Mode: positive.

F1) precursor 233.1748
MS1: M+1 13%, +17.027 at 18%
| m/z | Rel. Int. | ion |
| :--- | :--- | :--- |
| 52.9275 | 6 |  |
| 57.0339 | 100 | C3H5O+ |
| 59.0494 | 29 | C3H7O+ |
| 101.9215 | 7 |  |
| 142.0740 | 6 |  |
| 189.1904 | 6 |  |
| 209.9454 | 8 |  |
Identity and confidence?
Best ion formula, uncertain: C12H25O4+. Estimated probability 0.89. Eluted at 468 s. Energy setting: 35.

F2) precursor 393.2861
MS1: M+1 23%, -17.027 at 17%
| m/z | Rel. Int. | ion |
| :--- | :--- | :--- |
| 57.0700 | 7 | C4H9+ |
| 209.1291 | 3 |  |
| 293.1869 | 5 | C16H25N2O3+ |
| 302.1877 | 9 |  |
| 376.2610 | 100 | C21H34N3O3+ loss of NH3 |
Annotation?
[M+NH4]+ of C21H33N3O3; a weak lead is CC(C)(C)C(=O)Nc1cc(NC(=O)C(C)(C)C)cc(NC(=O)C(C)(C)C)c1 or something close to it. Class: Benzene and substituted derivatives. Estimated probability 0.51. Eluted at 468 s. Energy setting: 35.
Structure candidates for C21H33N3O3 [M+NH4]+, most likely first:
  CC(C)(C)C(=O)Nc1cc(NC(=O)C(C)(C)C)cc(NC(=O)C(C)(C)C)c1 0.43
  none of these 0.57

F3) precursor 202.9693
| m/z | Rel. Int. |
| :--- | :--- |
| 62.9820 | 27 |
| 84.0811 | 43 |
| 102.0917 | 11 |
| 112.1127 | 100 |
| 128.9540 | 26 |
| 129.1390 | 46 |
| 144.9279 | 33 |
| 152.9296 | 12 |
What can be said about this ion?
Probably not a sample metabolite as such: salt cluster ion, C4H6O4Na2K+. A better scan would help confirm this. Estimated probability 0.93. The spectrum may be mixed. Eluted at 469 s. Energy setting: 35.

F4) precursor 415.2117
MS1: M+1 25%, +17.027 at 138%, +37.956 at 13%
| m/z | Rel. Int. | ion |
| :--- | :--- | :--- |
| 65.8847 | 6 |  |
| 119.0862 | 100 | C9H11+ |
| 131.0687 | 7 |  |
| 144.9281 | 10 |  |
| 160.9021 | 9 |  |
| 230.8694 | 7 |  |
What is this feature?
[M+H-H2O]+ of C24H32O7; best candidate, uncertain: Schizandrin, COc1cc2c(c(OC)c1OC)-c1c(cc(OC)c(OC)c1OC)CC(C)(O)C(C)C2. Estimated probability 0.52. Eluted at 469 s. Energy setting: 35.
Structure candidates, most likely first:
  Schizandrin, COc1cc2c(c(OC)c1OC)-c1c(cc(OC)c(OC)c1OC)CC(C)(O)C(C)C2 as [M+H-H2O]+ 0.52
  Dimethyldibenzylidene sorbitol, Cc1ccc(C2OC3COC(c4ccc(C)c(C)c4)OC3C(C(O)CO)O2)cc1C as [M+H]+ 0.05
  none of these 0.43

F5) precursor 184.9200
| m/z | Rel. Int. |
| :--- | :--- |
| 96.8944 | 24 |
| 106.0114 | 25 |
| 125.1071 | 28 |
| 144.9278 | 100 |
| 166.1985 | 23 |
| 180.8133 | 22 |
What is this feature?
Likely inorganic or metal-containing ion. A better scan would help confirm this. Estimated probability 0.78. Eluted at 469 s. Energy setting: 35.

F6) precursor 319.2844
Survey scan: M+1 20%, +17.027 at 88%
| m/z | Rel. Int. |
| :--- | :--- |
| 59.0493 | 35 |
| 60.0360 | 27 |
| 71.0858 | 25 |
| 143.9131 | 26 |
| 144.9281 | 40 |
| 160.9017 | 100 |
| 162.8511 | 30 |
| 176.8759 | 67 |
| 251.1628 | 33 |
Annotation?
Best ion formula, uncertain: C18H39O4+. This ion alone may not settle the call. Much of the strong signal is not assigned to this ion. Eluted at 469 s. Energy setting: 35.

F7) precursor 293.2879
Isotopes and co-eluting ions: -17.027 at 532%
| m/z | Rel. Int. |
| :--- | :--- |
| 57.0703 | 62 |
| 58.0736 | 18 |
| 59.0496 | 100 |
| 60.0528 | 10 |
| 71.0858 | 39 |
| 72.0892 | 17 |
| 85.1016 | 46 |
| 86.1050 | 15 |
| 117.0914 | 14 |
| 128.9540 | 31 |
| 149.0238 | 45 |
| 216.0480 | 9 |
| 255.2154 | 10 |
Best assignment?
Ion C16H38NO3+, likely [M+NH4]+ of C16H34O3; structure open. What was isolated is the M+1 isotope of that ion. Estimated probability 0.89. Eluted at 469 s. Energy setting: 35.

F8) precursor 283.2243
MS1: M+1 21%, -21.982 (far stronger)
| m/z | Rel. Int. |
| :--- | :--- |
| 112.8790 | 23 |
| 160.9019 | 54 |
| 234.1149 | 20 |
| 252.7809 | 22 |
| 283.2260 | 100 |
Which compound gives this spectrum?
Composition C15H32NaO3+; not identified further. This ion alone may not settle the call. Much of the strong signal is not assigned to this ion. Eluted at 469 s. Energy setting: 35.

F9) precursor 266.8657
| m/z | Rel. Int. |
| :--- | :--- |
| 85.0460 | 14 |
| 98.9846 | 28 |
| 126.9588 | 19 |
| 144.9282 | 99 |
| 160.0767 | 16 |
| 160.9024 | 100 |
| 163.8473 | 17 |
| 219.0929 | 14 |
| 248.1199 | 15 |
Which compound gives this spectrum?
Likely inorganic or metal-containing ion. A better scan would help confirm this. Estimated probability 0.78. Eluted at 469 s. Energy setting: 35.

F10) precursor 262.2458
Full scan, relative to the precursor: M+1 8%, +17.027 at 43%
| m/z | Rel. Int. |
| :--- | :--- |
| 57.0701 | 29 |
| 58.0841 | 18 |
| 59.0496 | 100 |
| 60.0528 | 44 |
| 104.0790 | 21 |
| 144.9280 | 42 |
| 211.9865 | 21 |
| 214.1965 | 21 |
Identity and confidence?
Composition C15H33O3+; not identified further. What was isolated is the M+1 isotope of that ion. Eluted at 470 s. Energy setting: 35.

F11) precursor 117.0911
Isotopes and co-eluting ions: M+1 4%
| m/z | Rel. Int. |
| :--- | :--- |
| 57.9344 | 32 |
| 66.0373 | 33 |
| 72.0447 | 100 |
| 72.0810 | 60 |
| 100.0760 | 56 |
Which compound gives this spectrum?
Ion C6H13O2+, likely [M+H]+ of C6H12O2; structure open. Much of the strong signal is not assigned to this ion. Eluted at 470 s. Energy setting: 35.

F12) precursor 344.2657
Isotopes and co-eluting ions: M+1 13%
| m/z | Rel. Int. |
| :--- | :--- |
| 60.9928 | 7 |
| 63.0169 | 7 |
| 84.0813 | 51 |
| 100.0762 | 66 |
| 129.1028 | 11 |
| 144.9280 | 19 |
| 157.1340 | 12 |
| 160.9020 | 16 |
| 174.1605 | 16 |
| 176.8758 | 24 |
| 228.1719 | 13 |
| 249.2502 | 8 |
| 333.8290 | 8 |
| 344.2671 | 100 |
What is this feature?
No formula scored well. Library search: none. Eluted at 470 s. Energy setting: 35.

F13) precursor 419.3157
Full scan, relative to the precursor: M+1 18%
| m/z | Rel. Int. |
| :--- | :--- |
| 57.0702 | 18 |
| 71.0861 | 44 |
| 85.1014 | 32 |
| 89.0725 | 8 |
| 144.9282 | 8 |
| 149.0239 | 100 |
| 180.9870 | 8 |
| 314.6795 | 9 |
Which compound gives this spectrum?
Ranked ion formulas (unconfirmed): C26H43O4+ (score 0.86, explains 70%). Assuming C26H43O4+: peaks explained: 149.0239 C8H5O3+, 85.1014 C6H13+, 71.0861 C5H11+, 57.0702 C4H9+. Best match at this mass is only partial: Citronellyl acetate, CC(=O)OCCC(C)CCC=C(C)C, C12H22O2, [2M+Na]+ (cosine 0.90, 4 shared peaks). Eluted at 471 s. Energy setting: 35.

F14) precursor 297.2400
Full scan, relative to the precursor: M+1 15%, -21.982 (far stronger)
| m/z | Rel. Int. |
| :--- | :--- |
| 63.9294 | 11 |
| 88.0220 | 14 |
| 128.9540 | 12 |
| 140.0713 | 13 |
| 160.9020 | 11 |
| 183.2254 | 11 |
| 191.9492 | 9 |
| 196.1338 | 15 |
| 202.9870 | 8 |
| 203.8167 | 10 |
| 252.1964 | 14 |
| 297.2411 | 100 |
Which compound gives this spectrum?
Composition C16H34NaO3+; not identified further. This ion alone may not settle the call. Much of the strong signal is not assigned to this ion. Eluted at 472 s. Energy setting: 35.

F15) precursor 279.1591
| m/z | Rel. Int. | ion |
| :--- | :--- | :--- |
| 57.0703 | 24 | C4H9+ |
| 59.0495 | 55 | C3H7O+ |
| 60.0528 | 4 |  |
| 71.0859 | 14 | C5H11+ |
| 85.1015 | 13 | C6H13+ |
| 103.0759 | 32 | C5H11O2+ |
| 104.0791 | 8 |  |
| 121.0862 | 7 | C5H13O3+ |
| 149.0240 | 100 | C8H5O3+ |
| 160.9017 | 5 |  |
| 173.0525 | 4 |  |
| 201.0475 | 10 |  |
| 219.0578 | 26 |  |
Annotation?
Ion C16H23O4+, likely [M+H]+ of C16H22O4; structure open. Class: Benzene and substituted derivatives. Estimated probability 0.86. The spectrum may be mixed. Eluted at 472 s. Energy setting: 35.
Structure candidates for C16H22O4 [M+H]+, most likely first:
  Octyl hydrogen phthalate, CCCCCCCCOC(=O)c1ccccc1C(=O)O 0.16
  Dibutyl phthalate, CCCCOC(=O)c1ccccc1C(=O)OCCCC 0.08
  Diisobutyl phthalate, CC(C)COC(=O)c1ccccc1C(=O)OCC(C)C 0.05
  none of these 0.71

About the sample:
Sample origin: Vibrio cholerae
Acquired on: Thermo Fusion Orbitrap
Method: hilic pos
Material: bacterial cells
Strain: N16961 background
This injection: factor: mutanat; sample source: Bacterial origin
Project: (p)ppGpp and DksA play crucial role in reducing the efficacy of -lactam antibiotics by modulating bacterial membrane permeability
